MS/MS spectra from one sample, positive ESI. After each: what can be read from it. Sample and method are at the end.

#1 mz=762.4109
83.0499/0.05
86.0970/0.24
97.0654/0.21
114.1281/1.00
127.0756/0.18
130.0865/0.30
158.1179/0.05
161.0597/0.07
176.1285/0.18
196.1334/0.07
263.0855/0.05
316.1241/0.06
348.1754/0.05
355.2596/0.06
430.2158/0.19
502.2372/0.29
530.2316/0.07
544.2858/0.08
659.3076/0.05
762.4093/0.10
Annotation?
By mass alone: 130.0865 C6H12NO2+, 127.0756 C7H11O2+, 114.1281 C7H16N+, 97.0654 C6H9O+, 86.0970 C5H12N+. RT = 262 s

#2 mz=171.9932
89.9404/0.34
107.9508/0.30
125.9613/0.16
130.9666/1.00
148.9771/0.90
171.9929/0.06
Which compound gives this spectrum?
Reads as inorganic or metal-containing ion. RT = 251 s

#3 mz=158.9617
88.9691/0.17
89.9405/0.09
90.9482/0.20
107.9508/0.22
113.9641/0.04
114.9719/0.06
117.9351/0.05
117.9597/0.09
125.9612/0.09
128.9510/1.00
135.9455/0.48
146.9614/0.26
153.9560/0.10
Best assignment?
Reads as inorganic or metal-containing ion. RT = 231 s

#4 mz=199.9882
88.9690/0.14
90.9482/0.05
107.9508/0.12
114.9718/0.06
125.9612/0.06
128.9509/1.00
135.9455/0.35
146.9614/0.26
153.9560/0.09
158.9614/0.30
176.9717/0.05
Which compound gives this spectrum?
Reads as inorganic or metal-containing ion. RT = 241 s

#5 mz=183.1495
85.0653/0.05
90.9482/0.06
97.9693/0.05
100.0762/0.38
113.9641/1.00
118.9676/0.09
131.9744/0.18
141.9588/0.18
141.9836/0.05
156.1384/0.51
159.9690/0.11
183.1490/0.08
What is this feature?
Ion formula C10H19N2O+; adduct and structure open. This scan alone may not settle the call. Much of the strong signal is not assigned to this ion. RT = 242 s

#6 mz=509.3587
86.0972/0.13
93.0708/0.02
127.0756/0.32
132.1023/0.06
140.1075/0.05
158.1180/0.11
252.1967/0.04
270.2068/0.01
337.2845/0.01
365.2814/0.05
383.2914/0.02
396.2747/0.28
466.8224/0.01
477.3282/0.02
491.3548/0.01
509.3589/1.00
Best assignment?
Ion formula probably C28H49N2O6+. RT = 261 s.
Assigned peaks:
- m/z 509.3589 C28H49N2O6+ precursor
- m/z 383.2914 C21H39N2O4+ (C7H10O2 lost)
- m/z 365.2814 C21H37N2O3+ (C7H12O3 lost)
- m/z 270.2068 C15H28NO3+
- m/z 252.1967 C15H26NO2+
- m/z 158.1180 C8H16NO2+
- m/z 140.1075 C8H14NO+
- m/z 132.1023 C6H14NO2+
- m/z 127.0756 C7H11O2+
- m/z 93.0708 C7H9+
- m/z 86.0972 C5H12N+

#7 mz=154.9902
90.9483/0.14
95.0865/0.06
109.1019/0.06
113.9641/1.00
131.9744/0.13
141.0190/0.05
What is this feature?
Reads as iron adduct ion (FeC4H7N2O+). RT = 259 s

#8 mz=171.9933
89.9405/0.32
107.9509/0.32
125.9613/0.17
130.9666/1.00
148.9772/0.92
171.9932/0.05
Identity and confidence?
Reads as inorganic or metal-containing ion. RT = 229 s

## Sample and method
Sample origin: Stachytarpheta cayennensis
MS platform: Q Exactive
Sample metadata: method: C18 reverse phase, positive mode, Q Exactive; material: plant; extract: methanol-water (4:1); latitude and longitude as deposited: 21.64 N, 158.07 W
Title: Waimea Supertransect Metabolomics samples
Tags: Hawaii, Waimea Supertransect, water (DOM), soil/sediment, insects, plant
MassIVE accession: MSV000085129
